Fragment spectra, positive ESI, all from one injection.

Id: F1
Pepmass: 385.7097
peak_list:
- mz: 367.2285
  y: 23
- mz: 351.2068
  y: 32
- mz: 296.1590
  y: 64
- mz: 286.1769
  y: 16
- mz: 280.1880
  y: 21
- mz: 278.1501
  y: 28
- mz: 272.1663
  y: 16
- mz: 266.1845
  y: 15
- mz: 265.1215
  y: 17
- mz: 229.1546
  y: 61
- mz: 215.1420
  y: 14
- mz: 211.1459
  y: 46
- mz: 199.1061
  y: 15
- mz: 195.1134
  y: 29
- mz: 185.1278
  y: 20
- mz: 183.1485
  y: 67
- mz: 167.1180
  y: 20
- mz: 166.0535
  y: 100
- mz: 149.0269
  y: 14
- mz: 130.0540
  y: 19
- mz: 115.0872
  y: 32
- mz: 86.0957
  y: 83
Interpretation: By mass alone: 115.0872 C5H11N2O+, 86.0957 C5H12N+. Often a marker: 86.0957 (leucine or isoleucine immonium); isomers are possible. Formula: undetermined. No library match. Observed at 146 s.

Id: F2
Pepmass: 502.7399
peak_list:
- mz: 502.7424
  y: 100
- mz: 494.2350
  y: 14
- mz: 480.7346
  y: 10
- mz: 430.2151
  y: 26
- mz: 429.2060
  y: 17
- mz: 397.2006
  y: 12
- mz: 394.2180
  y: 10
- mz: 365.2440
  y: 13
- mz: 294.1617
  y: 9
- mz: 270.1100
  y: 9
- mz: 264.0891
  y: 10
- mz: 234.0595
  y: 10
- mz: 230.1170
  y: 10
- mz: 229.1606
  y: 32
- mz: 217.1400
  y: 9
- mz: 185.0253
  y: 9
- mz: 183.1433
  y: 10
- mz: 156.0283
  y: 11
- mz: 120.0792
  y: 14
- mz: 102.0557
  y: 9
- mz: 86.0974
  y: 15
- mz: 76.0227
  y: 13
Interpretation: By mass alone: 102.0557 C4H8NO2+, 86.0974 C5H12N+. Often a marker: 86.0974 (leucine or isoleucine immonium); isomers are possible. Formula: undetermined. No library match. Observed at 176 s.

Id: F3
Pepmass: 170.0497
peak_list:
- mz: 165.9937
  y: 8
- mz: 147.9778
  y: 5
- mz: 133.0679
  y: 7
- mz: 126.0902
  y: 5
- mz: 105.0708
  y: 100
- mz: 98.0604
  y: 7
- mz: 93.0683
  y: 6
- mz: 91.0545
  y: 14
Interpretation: By mass alone: 105.0708 C8H9+, 98.0604 C5H8NO+, 91.0545 C7H7+. Formula: undetermined. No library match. Observed at 173 s.

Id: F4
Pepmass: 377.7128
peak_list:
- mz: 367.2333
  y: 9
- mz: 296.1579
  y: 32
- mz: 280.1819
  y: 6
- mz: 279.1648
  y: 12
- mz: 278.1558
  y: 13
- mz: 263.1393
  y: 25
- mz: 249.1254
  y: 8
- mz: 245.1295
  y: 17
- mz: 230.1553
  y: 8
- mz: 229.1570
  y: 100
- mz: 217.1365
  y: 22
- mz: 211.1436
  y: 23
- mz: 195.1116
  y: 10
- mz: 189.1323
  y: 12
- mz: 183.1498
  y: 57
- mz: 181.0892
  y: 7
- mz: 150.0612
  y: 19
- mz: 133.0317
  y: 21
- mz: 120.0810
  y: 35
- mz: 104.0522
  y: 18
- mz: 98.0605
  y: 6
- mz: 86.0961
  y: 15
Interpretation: By mass alone: 120.0810 C8H10N+, 98.0605 C5H8NO+, 86.0961 C5H12N+. Often a marker: 120.0810 (phenylalanine immonium), 86.0961 (leucine or isoleucine immonium); isomers are possible. Formula: undetermined. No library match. Observed at 157 s.

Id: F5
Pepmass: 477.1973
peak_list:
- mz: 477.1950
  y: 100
  ann: "C20H30N4NaO8+ precursor"
- mz: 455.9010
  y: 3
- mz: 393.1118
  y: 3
  ann: "C15H20N3NaO8+•"
- mz: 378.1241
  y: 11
  ann: "C15H21N3NaO7+ (loss of C5H9NO)"
- mz: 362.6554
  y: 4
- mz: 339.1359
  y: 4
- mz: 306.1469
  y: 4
  ann: "C18H21NNaO2+"
- mz: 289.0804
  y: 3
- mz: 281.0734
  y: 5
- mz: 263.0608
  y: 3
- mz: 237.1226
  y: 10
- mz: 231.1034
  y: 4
  ann: "C17H13N+•"
- mz: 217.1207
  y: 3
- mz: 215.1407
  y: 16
  ann: "C13H20NaO+"
- mz: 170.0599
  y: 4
  ann: "C11H8NO+"
- mz: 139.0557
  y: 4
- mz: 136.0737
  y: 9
  ann: "C6H11NNaO+"
- mz: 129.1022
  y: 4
  ann: "C6H13N2O+"
- mz: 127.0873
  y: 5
  ann: "C6H11N2O+"
- mz: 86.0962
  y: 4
  ann: "C5H12N+"
- mz: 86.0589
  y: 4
  ann: "C4H8NO+"
- mz: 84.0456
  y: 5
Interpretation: Likely formula C20H30N4O8 ([M+Na]+, ion C20H30N4NaO8+). This ion alone may not settle the call. Observed at 131 s.

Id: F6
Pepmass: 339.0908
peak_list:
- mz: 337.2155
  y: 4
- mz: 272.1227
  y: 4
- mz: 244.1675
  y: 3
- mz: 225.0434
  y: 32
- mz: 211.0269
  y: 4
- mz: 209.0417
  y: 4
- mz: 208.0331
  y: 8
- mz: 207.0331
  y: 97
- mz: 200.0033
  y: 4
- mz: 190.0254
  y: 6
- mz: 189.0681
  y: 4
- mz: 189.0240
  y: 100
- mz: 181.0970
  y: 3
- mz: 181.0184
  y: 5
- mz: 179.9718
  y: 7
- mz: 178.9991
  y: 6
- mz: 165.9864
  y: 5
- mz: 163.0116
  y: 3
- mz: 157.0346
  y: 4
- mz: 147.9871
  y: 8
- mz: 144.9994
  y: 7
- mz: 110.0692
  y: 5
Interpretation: Reads as siloxane background ion. Observed at 173 s.

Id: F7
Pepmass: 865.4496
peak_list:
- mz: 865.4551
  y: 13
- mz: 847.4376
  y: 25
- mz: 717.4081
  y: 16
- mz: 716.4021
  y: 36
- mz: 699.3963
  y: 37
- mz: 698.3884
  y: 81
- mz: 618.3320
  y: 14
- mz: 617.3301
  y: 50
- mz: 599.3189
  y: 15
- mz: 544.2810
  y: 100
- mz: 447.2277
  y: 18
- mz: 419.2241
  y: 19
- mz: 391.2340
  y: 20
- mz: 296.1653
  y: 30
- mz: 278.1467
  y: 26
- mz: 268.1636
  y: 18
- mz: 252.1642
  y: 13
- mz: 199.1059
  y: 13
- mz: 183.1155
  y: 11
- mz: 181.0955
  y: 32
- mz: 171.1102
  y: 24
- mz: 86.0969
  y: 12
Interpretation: Precursor loses H2O to 847.4376. By mass alone: 86.0969 C5H12N+. Formula: undetermined. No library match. Observed at 168 s.

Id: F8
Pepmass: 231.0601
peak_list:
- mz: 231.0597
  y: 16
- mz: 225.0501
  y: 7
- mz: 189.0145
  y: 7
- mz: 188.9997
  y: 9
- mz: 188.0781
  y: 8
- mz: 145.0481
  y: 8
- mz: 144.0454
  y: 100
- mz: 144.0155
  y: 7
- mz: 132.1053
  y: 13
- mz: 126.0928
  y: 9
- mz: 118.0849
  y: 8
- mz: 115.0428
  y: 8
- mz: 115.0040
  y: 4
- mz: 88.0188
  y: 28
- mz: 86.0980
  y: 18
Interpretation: Tentative composition C12H11N2OS+. The call may need more than this one scan. Observed at 191 s.

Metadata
Study organism: Homo sapiens
Acquired on: maXis
Sample: strain: Proteus mirabilis WGLW6; material: culture supernatant; setting: aerobic; extract: SPE, 100% methanol elution; medium: brain heart infusion broth; method: C18 reverse phase, positive ESI, maXis Impact HD
Project: HMP cultures full set
